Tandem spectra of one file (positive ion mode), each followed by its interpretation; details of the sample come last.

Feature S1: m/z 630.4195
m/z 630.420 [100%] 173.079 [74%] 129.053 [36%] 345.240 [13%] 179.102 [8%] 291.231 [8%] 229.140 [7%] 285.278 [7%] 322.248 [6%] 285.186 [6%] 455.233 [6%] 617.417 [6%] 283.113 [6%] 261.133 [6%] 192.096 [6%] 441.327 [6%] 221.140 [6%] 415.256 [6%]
Best ion formula, uncertain: C33H60NO10+. It comes off at 7.1 min.

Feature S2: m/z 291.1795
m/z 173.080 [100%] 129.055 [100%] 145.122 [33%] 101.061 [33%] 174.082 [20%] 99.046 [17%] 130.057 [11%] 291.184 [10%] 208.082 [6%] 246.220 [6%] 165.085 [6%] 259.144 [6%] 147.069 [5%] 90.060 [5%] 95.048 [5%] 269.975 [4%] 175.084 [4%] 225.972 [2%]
Best ion formula, uncertain: C14H27O6+. The call may need more than this one scan. Estimated probability 0.59. It comes off at 4.7 min.
Peak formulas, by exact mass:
- 95.048 C6H7O+
- 129.055 C6H9O3+
- 145.122 C8H17O2+
- 173.080 C8H13O4+

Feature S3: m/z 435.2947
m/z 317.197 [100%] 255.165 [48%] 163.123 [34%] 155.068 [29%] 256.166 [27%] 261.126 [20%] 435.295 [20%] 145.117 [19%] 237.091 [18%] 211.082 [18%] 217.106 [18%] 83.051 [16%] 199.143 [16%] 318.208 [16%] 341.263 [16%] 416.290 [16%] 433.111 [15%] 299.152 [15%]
Composition C22H43O8+; not identified further. This scan alone may not settle the call. Much of the strong signal is not assigned to this ion. It comes off at 6.0 min.

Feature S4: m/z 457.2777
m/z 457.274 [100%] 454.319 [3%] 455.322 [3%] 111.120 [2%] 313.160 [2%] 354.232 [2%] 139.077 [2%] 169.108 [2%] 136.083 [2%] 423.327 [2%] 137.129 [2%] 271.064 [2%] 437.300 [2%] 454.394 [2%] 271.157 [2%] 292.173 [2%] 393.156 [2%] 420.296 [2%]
Best ion formula, uncertain: C22H42NaO8+. This ion alone may not settle the call. It comes off at 6.0 min.

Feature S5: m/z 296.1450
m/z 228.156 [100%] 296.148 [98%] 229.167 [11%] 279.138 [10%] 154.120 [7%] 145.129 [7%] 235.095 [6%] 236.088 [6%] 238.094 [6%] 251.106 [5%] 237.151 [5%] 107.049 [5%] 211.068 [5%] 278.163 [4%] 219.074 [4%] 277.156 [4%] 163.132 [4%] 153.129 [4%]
Likely formula C13H23NO5 ([M+Na]+, ion C13H23NNaO5+). This ion alone may not settle the call. Estimated probability 0.72. It comes off at 4.0 min.
Peak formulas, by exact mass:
- 107.049 C7H7O+
- 154.120 C7H17NNaO+
- 163.132 C8H19O3+
- 235.095 C11H16NaO4+ (C2H7NO lost)
- 236.088 C10H15NNaO4+ (C3H8O lost)
- 296.148 precursor

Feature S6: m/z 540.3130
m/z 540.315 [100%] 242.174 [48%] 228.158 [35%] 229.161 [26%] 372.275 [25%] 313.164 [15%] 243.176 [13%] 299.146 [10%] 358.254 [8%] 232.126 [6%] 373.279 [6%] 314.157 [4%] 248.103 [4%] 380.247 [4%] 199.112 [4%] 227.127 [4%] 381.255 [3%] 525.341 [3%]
Ranked ion formulas (unconfirmed): C32H46NO4S+ 0.13. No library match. It comes off at 5.7 min.

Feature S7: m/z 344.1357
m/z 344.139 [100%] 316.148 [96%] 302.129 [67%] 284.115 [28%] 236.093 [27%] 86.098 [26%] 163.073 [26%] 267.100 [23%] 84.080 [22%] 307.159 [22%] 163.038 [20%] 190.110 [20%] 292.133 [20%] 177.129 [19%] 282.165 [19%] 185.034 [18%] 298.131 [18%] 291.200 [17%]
Losses from the precursor: CH2O2 to 298.131, C2H4O2 to 284.115. By mass alone: 84.080 C5H10N+. Often a marker: 84.080 (lysine or pipecolate immonium); isomers are possible. No confident formula. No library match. It comes off at 3.7 min.

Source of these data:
Sample origin: Homo sapiens
Acquired on: maXis
Preparation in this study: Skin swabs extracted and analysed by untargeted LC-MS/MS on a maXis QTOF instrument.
Clinical group: psoriasis
Material: skin swab
Project: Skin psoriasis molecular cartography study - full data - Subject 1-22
Keywords: Skin, Psoriasis
